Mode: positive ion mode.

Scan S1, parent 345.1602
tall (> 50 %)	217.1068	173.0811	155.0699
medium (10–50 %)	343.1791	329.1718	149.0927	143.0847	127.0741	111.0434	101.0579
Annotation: The ion at 173.0811 would be the monomer if this is a proton-bound dimer. By mass alone: 143.0847 C11H11+. Formula: undetermined. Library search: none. It comes off at 3.1 min.

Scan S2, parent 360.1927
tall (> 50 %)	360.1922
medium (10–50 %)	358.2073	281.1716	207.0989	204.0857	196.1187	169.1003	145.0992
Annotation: Ion formula C22H27NNaO2+; adduct and structure open. Another ion of the same compound would help confirm this. It comes off at 4.1 min.

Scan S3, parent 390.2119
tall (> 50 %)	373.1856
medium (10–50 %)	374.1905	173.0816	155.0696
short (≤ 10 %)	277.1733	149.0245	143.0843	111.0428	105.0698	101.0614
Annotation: Losses from the precursor: NH3 to 373.1856. Best ion formula, uncertain: C18H32NO8+. Another ion of the same compound would help confirm this. Confidence 0.85. It comes off at 3.4 min.

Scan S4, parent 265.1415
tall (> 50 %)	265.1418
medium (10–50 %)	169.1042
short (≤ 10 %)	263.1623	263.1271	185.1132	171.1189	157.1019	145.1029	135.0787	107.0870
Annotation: Best ion formula, uncertain: C13H22NaO4+. This scan alone may not settle the call. It comes off at 3.2 min.

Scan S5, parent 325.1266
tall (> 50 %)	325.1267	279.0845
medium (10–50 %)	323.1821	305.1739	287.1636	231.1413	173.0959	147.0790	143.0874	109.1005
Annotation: Losses from the precursor: C2H6O to 279.0845. By mass alone: 109.1005 C8H13+. Formula: undetermined. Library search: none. It comes off at 3.0 min.

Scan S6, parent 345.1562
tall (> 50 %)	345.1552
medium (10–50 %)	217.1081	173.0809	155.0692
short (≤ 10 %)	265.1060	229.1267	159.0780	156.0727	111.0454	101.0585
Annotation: The ion at 173.0809 would be the monomer if this is a proton-bound dimer. Formula: undetermined. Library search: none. It comes off at 3.1 min.

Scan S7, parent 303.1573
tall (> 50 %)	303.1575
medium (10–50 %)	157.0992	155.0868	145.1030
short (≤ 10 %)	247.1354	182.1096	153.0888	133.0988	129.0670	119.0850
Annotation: Losses from the precursor: C6H10O4 to 157.0992. Fragments: 153.0888 C7H14NaO2+, 119.0850 C9H11+. Ion C16H24NaO4+, likely [M+Na]+ of C16H24O4; structure open. It comes off at 3.3 min.

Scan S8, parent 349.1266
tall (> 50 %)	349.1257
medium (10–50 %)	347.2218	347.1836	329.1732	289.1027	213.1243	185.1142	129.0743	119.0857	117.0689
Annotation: By mass alone: 119.0857 C9H11+. Formula: undetermined. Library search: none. It comes off at 2.9 min.

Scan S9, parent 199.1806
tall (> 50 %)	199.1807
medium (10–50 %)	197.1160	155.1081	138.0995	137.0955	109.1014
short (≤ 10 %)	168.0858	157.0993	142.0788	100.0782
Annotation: Best ion formula, uncertain: C11H23N2O+. Another ion of the same compound would help confirm this. It comes off at 3.2 min.

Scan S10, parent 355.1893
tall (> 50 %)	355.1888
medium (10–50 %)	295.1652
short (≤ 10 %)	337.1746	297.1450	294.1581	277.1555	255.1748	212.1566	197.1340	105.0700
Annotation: Main product ions: 297.1450 C17H22NaO3+, 295.1652 C18H24NaO2+, 105.0700 C8H9+. Best ion formula, uncertain: C20H28NaO4+. Confidence 0.52. It comes off at 3.9 min.

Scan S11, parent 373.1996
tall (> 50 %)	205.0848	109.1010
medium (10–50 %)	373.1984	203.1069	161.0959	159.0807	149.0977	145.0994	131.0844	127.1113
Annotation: Fragment formulas: 205.0848 C12H13O3+, 109.1010 C8H13+. Best ion formula, uncertain: C20H30NaO5+. Confidence 0.66. It comes off at 3.2 min.
Structure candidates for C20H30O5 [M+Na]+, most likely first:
Andrographolide, C=C1CCC2C(C)(CO)C(O)CCC2(C)C1CC=C1C(=O)OCC1O 36%
other 64%

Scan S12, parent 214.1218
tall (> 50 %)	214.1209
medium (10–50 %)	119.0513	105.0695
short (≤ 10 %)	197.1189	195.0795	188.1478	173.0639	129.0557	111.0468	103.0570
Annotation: Best ion formula, uncertain: C12H17NNaO+. Another ion of the same compound would help confirm this. It comes off at 3.2 min.

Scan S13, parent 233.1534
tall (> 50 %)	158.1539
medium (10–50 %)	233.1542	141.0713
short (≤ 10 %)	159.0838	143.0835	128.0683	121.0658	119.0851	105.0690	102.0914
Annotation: Best ion formula, uncertain: C15H21O2+. Another ion of the same compound would help confirm this. Some main peaks are unassigned, so the spectrum may be mixed. It comes off at 3.3 min.

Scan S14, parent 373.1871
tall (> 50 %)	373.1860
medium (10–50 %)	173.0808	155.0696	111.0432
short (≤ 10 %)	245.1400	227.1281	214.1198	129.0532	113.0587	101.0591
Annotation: Fragments: 227.1281 C12H19O4+, 173.0808 C8H13O4+, 155.0696 C8H11O3+, 113.0587 C6H9O2+, 111.0432 C6H7O2+, 101.0591 C5H9O2+. Ion C18H29O8+, likely [M+H]+ of C18H28O8; structure open. Confidence 0.83. It comes off at 3.4 min.
Structure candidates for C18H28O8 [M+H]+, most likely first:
O=C1CCCCC(=O)OCCOC(=O)CCCCC(=O)OCCCCO1 (in silico) 12%
O=C1CCCCC(=O)OCCCCOC(=O)CCC(=O)OCCCCO1 (in silico) 3%
other 85%

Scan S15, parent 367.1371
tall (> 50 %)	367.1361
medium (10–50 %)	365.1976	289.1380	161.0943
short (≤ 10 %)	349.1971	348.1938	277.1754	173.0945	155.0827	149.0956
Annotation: Best ion formula, uncertain: C16H24NaO8+. Confidence 0.53. It comes off at 3.1 min.

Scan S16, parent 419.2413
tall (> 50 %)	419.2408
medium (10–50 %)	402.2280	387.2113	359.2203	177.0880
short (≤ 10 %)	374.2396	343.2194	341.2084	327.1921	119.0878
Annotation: Losses from the precursor: C2H4O2 to 359.2203. Fragments: 387.2113 C21H32NaO5+, 341.2084 C20H30NaO3+, 327.1921 C19H28NaO3+, 177.0880 C9H14NaO2+. Best ion formula, uncertain: C22H36NaO6+. Confidence 0.83. It comes off at 3.5 min.

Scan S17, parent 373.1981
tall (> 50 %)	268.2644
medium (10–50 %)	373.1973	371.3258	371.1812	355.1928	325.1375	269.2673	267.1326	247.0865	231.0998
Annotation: Best ion formula, uncertain: C20H30NaO5+. Some main peaks are unassigned, so the spectrum may be mixed. It comes off at 3.8 min.

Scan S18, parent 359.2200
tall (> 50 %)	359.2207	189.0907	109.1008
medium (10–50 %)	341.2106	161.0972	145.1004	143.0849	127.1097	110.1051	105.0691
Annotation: Losses from the precursor: H2O to 341.2106. Fragment formulas: 341.2106 C22H29O3+, 189.0907 C12H13O2+, 145.1004 C11H13+, 109.1008 C8H13+. Ion C22H31O4+, likely [M+H]+ of C22H30O4; structure open. Confidence 0.81. It comes off at 3.4 min.
Structure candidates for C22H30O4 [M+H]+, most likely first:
CC(C=CC=C(C)C(=O)CC12OC1(C)CC(O)CC2(C)C)=CC=CC=O (in silico) 11%
other 89%

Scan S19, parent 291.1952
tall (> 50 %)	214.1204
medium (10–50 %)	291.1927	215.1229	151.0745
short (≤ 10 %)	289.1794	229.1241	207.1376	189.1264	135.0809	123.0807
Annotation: Peaks explained: 207.1376 C13H19O2+, 189.1264 C13H17O+, 151.0745 C9H11O2+, 123.0807 C8H11O+. Best ion formula, uncertain: C18H27O3+. Some main peaks are unassigned, so the spectrum may be mixed. It comes off at 3.2 min.

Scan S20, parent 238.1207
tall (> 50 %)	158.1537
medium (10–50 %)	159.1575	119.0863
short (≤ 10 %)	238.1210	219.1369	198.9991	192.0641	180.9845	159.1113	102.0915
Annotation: Ion formula C14H17NNaO+; adduct and structure open. Another ion of the same compound would help confirm this. Some main peaks are unassigned, so the spectrum may be mixed. It comes off at 3.3 min.

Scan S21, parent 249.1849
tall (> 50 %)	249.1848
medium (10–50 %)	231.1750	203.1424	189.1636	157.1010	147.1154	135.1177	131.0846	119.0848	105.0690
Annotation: Losses from the precursor: H2O to 231.1750, C2H6O to 203.1424, C2H4O2 to 189.1636. Fragments: 189.1636 C14H21+, 131.0846 C10H11+. Ion formula C16H25O2+; adduct and structure open. Confidence 1.00. It comes off at 4.1 min.

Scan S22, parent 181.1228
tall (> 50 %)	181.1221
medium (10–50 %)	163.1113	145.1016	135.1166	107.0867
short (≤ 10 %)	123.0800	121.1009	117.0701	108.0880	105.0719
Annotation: Losses from the precursor: H2O to 163.1113, 2 H2O to 145.1016, CH2O2 to 135.1166, C2H4O2 to 121.1009. Fragment formulas: 163.1113 C11H15O+, 145.1016 C11H13+, 135.1166 C10H15+, 123.0800 C8H11O+, 121.1009 C9H13+, 117.0701 C9H9+. [M+H]+ of C11H16O2, probably Dihydroactinidiolide, CC1(C)CCCC2(C)OC(=O)C=C12. Confidence 0.72. It comes off at 3.3 min.
Structure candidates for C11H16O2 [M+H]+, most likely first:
Dihydroactinidiolide, CC1(C)CCCC2(C)OC(=O)C=C12 72%
3,6,6-trimethyl-4,5,7,7a-tetrahydro-1-benzofuran-2-one, CC1=C2CCC(C)(C)CC2OC1=O 6%
3,4-dimethyl-1-oxaspiro[4.5]dec-3-en-2-one, CC1=C(C)C2(CCCCC2)OC1=O 5%
other 17%

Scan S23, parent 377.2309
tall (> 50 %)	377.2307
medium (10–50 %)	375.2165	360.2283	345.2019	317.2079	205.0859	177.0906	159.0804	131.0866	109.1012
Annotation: Losses from the precursor: C2H4O2 to 317.2079. Fragment formulas: 345.2019 C19H30NaO4+, 317.2079 C18H30NaO3+, 205.0859 C12H13O3+, 177.0906 C11H13O2+, 159.0804 C11H11O+, 109.1012 C8H13+. Best ion formula, uncertain: C20H34NaO5+. Confidence 0.53. It comes off at 3.1 min.

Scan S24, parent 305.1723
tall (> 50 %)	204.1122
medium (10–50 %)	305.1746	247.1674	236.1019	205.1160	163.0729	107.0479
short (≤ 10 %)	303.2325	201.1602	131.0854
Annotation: Formula: undetermined. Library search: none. It comes off at 3.8 min.

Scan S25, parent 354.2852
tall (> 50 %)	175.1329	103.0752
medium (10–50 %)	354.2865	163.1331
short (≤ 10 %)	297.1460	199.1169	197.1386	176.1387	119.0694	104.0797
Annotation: By mass alone: 163.1331 C8H19O3+, 119.0694 C5H11O3+. Formula: undetermined. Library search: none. It comes off at 4.1 min.

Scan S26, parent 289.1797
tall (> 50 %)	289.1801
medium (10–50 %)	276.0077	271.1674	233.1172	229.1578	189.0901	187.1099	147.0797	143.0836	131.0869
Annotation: Losses from the precursor: H2O to 271.1674, C4H8 to 233.1172, C2H4O2 to 229.1578. Ion formula C18H25O3+; adduct and structure open. This scan alone may not settle the call. It comes off at 2.9 min.

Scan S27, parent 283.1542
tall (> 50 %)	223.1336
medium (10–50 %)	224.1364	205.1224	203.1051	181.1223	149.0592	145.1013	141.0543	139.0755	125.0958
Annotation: Losses from the precursor: C2H4O2 to 223.1336. Ion C15H23O5+, likely [M+H]+ of C15H22O5; structure open. Confidence 0.83. It comes off at 3.2 min.

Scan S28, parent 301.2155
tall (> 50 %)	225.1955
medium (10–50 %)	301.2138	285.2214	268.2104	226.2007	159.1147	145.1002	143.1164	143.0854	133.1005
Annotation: Fragments: 145.1002 C11H13+, 133.1005 C10H13+. Best ion formula, uncertain: C20H29O2+. Some main peaks are unassigned, so the spectrum may be mixed. It comes off at 3.4 min.

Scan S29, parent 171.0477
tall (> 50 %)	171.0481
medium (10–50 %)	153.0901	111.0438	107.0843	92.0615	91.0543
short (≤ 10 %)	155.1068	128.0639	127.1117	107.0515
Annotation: Best ion formula, uncertain: C8H11O2S+. This spectrum alone may not be enough to confirm it. It comes off at 2.9 min.

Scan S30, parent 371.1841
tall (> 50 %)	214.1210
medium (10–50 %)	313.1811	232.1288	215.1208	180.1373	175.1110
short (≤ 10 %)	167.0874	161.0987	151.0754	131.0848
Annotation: By mass alone: 131.0848 C10H11+. Formula: undetermined. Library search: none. It comes off at 3.3 min.

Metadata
Sample origin: Cyanobacteria
MS platform: maXis
Study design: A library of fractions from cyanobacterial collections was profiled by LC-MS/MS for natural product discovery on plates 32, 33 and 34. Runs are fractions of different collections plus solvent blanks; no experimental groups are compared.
Dataset: Cyanobacteria Plate 32 33 34
